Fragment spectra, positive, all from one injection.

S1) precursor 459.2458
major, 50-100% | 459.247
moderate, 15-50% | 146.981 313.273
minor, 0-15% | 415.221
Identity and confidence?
Tentatively C=COP(=O)(O)OCC(O)COC(=O)CCCCCCCCCCCCCCC or a related isomer (C21H41O7P, [M+Na]+). Confidence 0.51. Eluted at 7.4 min.
Peaks: 146.981: C2H5NaO4P+; 313.273: C19H37O3+; 415.221: C19H37NaO6P+ (C2H4O lost); 459.247: C21H41NaO7P+ precursor
Ranked candidates for C21H41O7P [M+Na]+: C=COP(=O)(O)OCC(O)COC(=O)CCCCCCCCCCCCCCC, p=25%; CCCCCCCCCCCCCCCC(=O)OCC(O)COP1(=O)OCCO1 (in silico), p=10%; none of these, p=65%

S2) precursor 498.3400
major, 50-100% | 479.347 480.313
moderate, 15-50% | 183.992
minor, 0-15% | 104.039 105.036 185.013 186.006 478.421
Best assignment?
Tentative composition C27H48NO7+. A better scan would help confirm this. Some main peaks are unassigned, so the spectrum may be mixed. Eluted at 7.5 min.

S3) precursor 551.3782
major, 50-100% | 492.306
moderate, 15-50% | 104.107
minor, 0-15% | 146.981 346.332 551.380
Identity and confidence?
Precursor loses C3H9N to 492.306. Low-mass fragments fit 104.107 C5H14NO+. Possible markers: 104.107 (choline). Formula: undetermined. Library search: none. Eluted at 7.5 min.

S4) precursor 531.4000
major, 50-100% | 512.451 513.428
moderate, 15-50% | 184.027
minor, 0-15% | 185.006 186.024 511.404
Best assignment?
Tentative composition C33H55O5+. A better scan would help confirm this. Some main peaks are unassigned, so the spectrum may be mixed. Eluted at 7.6 min.

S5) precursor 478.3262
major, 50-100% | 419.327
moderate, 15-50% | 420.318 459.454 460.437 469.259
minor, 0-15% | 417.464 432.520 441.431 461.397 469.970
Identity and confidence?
A weak lead: LPC 16:0, C24H50NO7P, [M+H-H2O]+. Eluted at 7.6 min.

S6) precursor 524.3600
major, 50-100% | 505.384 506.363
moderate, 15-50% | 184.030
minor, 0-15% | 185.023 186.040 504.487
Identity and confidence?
Tentative composition C26H53NO7P+. The selected precursor is its M+2 isotope peak. Eluted at 7.6 min.

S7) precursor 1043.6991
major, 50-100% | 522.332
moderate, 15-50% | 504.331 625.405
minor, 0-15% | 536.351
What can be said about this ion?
Ion formula C52H105N2O14P2+; adduct and structure open. A better scan would help confirm this. Some main peaks are unassigned, so the spectrum may be mixed. Eluted at 7.7 min.

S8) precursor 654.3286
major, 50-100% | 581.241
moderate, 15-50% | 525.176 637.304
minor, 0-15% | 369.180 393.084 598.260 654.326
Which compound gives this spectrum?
Tentative composition C33H54NO8P2+. Confidence 0.58. Eluted at 7.7 min.
Peaks: 369.180: C19H30O5P+; 393.084: C15H23O8P2+; 581.241: C29H43O8P2+ (C4H11N lost); 637.304: C33H51O8P2+ (NH3 lost); 654.326: C33H54NO8P2+ precursor
Ranked candidates for C33H50O8P2 [M+NH4]+: CC(C)(C)c1ccc(OP2(=O)OCC3(CO2)COP(=O)(Oc2ccc(C(C)(C)C)cc2C(C)(C)C)OC3)c(C(C)(C)C)c1, p=33%; none of these, p=67%

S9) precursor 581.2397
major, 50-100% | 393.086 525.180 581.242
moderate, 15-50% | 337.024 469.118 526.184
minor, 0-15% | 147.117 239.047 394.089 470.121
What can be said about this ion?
Precursor loses C4H8 to 525.180. Low-mass fragments fit 147.117 C11H15+. Formula: undetermined. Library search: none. Eluted at 7.8 min.

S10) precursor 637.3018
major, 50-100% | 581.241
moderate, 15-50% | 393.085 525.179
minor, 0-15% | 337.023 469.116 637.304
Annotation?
Tentative composition C33H51O8P2+. Another ion of the same compound would help confirm this. Confidence 0.63. Eluted at 7.8 min.
Peaks: 337.023: C11H15O8P2+; 393.085: C15H23O8P2+; 469.116: C21H27O8P2+; 525.179: C25H35O8P2+; 581.241: C29H43O8P2+ (C4H8 lost); 637.304: C33H51O8P2+ precursor

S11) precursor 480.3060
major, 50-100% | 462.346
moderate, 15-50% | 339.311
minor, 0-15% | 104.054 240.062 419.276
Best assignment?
Tentative composition C23H47NO7P+. A better scan would help confirm this. Some main peaks are unassigned, so the spectrum may be mixed. Eluted at 7.9 min.

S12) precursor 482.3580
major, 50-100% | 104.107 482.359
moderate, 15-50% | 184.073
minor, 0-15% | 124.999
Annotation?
Likely the lipid LPC O-16:0 (C24H52NO6P, [M+H]+). Confidence 0.84. Eluted at 8.1 min.
Peaks: 104.107: C5H14NO+; 124.999: C2H6O4P+; 184.073: C5H15NO4P+; 482.359: C24H53NO6P+ precursor

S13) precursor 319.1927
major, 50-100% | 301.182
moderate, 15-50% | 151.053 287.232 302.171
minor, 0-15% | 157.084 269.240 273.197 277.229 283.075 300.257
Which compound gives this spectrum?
Tentative composition C15H28NO6+. The selected precursor is its M+1 isotope peak. Eluted at 8.2 min.

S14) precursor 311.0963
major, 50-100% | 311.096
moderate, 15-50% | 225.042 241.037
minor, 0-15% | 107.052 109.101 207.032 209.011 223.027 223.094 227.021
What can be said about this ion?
Reads as siloxane background ion. Confidence 0.95. Eluted at 8.3 min.

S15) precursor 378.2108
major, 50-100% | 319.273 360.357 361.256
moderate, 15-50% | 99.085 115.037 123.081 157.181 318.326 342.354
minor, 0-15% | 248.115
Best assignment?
Tentative composition C17H32NO8+. A better scan would help confirm this. Some main peaks are unassigned, so the spectrum may be mixed. Eluted at 8.5 min.

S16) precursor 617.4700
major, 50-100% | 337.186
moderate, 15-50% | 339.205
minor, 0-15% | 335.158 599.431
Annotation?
Tentative composition C36H66NaO6+. A better scan would help confirm this. Eluted at 8.7 min.

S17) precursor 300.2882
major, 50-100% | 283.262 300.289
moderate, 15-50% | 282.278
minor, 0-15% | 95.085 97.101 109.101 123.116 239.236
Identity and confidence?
Likely Palmitoylethanolamide, CCCCCCCCCCCCCCCC(=O)NCCO or a close isomer (C18H37NO2, [M+H]+). Class: Organonitrogen compounds. Confidence 0.74. Eluted at 8.7 min.
Peaks: 95.085: C7H11+; 109.101: C8H13+; 123.116: C9H15+; 239.236: C16H31O+ (C2H7NO lost); 282.278: C18H36NO+ (H2O lost); 283.262: C18H35O2+ (NH3 lost); 300.289: C18H38NO2+ precursor
Ranked candidates for C18H37NO2 [M+H]+: Palmitoylethanolamide, CCCCCCCCCCCCCCCC(=O)NCCO, p=74%; 2-aminoethyl hexadecanoate, CCCCCCCCCCCCCCCC(=O)OCCN, p=4%; none of these, p=22%

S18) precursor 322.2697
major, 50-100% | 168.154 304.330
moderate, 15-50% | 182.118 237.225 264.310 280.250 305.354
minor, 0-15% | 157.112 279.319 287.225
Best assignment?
Ion formula C18H37NNaO2+; adduct and structure open. Another ion of the same compound would help confirm this. Some main peaks are unassigned, so the spectrum may be mixed. Eluted at 8.8 min.

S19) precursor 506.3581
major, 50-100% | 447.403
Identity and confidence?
Tentative composition C26H53NO6P+. Eluted at 8.9 min.

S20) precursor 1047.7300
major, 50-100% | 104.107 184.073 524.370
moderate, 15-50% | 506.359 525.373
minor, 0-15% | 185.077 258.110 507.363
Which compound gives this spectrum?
Ion formula C52H109N2O14P2+; adduct and structure open. Confidence 0.99. Eluted at 8.9 min.
Peaks: 104.107: C5H14NO+; 184.073: C5H15NO4P+

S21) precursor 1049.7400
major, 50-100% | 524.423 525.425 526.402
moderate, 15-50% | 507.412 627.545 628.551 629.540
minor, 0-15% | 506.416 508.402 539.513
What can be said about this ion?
Tentative composition C52H109N2O14P2+. The selected precursor is its M+2 isotope peak. Eluted at 9.0 min.

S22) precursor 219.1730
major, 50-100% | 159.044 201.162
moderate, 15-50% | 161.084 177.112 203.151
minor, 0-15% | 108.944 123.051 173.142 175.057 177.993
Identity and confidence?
Ion formula C15H23O+; adduct and structure open. A better scan would help confirm this. Some main peaks are unassigned, so the spectrum may be mixed. Eluted at 9.1 min.

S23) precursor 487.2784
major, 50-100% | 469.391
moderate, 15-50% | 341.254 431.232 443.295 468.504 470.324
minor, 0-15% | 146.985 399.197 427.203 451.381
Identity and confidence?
Tentative composition C23H45NaO7P+. A better scan would help confirm this. Eluted at 9.1 min.

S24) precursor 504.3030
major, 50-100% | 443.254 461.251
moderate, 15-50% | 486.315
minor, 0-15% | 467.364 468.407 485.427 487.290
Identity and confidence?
Tentative composition C23H48NNaO7P+. Eluted at 9.3 min.

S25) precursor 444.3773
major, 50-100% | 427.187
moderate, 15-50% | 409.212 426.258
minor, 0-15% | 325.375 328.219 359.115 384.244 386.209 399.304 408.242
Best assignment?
Reads as siloxane background ion. A better scan would help confirm this. Confidence 0.93. Eluted at 9.7 min.

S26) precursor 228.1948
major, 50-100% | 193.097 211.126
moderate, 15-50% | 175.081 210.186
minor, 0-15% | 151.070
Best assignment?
Tentative composition C13H26NO2+. A better scan would help confirm this. Some main peaks are unassigned, so the spectrum may be mixed. Eluted at 9.7 min.

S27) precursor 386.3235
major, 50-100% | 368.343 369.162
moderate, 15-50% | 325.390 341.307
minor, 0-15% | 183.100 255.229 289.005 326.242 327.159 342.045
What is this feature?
Tentative composition C22H44NO4+. A better scan would help confirm this. Some main peaks are unassigned, so the spectrum may be mixed. Eluted at 9.8 min.

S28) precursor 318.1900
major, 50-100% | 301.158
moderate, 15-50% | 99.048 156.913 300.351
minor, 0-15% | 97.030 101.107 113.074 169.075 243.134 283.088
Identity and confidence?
Tentative composition C15H28NO6+. A better scan would help confirm this. Some main peaks are unassigned, so the spectrum may be mixed. Eluted at 9.8 min.

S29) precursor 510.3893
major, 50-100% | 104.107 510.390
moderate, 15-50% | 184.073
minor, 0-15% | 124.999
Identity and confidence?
Likely the lipid LPC O-18:0 (C26H56NO6P, [M+H]+). Confidence 0.76. Eluted at 9.8 min.
Peaks: 104.107: C5H14NO+; 124.999: C2H6O4P+; 184.073: C5H15NO4P+; 510.390: C26H57NO6P+ precursor

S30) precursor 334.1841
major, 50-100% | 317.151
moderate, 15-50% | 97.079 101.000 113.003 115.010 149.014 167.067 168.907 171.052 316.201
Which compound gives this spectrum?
Ion formula C15H28NO7+; adduct and structure open. A better scan would help confirm this. Some main peaks are unassigned, so the spectrum may be mixed. Eluted at 10.0 min.

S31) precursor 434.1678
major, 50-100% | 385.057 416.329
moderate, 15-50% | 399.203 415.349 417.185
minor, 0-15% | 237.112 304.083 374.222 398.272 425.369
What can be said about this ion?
Tentative composition C22H26F2N3O2S+. A better scan would help confirm this. Some main peaks are unassigned, so the spectrum may be mixed. Eluted at 10.1 min.

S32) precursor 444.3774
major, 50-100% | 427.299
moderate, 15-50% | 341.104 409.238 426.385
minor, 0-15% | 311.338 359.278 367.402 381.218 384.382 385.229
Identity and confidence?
Reads as siloxane background ion. A better scan would help confirm this. Confidence 0.93. Eluted at 10.2 min.

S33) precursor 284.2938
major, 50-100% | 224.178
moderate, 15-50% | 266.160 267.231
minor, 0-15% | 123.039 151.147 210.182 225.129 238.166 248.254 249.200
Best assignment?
Tentative composition C18H38NO+. A better scan would help confirm this. Eluted at 10.2 min.

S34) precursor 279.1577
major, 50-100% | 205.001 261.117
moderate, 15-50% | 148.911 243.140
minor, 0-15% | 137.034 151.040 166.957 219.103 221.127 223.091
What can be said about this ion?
Ion formula C16H23O4+; adduct and structure open. A better scan would help confirm this. Some main peaks are unassigned, so the spectrum may be mixed. Eluted at 10.3 min.

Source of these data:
Species: Homo sapiens
Mass spectrometer: LTQ Velos ETD
Study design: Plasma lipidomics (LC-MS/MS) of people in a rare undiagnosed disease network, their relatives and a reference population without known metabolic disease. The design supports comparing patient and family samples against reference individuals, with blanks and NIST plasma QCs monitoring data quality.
Material: blood plasma
Method: LC-MS/MS lipidomics positive mode
Clinical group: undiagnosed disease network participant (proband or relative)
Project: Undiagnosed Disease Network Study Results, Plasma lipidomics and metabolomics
